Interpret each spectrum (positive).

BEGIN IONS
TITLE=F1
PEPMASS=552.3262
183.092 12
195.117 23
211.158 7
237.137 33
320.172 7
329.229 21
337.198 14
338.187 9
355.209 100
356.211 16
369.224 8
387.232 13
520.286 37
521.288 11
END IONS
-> Candidate ion formulas, none certain: C32H46N3O3S+ (94% of fragment height); C28H46N3O8+ (94% of fragment height). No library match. Observed at 2.1 min.

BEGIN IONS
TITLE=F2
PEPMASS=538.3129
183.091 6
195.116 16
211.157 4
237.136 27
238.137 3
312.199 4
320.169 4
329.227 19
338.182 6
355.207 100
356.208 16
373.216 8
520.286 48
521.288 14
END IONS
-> Candidate ion formulas, none certain: C24H48N3O8S+ (100% of fragment height). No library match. Observed at 1.9 min.

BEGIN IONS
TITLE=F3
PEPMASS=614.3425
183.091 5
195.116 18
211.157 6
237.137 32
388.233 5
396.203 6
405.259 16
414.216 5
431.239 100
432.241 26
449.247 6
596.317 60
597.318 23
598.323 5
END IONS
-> Candidate ion formulas, none certain: C31H53NO9P+ (97% of fragment height). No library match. Observed at 2.6 min.

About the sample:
Organisms in the study include: Streptomyces cattleya RLe1, Streptomyces mobaraensis RLe3, Streptomyces albospinus RLe7, Streptomyces lividans RLe9
Acquired on: micrOTOF-Q II
Preparation in this study: Colonies excised from agar after 96 h, extracted with 1 mL ACN:MeOH or ACN:water, with or without 0.1% formic acid, sonicated. UPLC C18 Kinetex, water/ACN gradient with formic acid, micrOTOF-QII positive ESI.
Run details: time: 96 hours; medium: solid medium
Data set: Lychnophora ericoides Endophytes Coculture 02
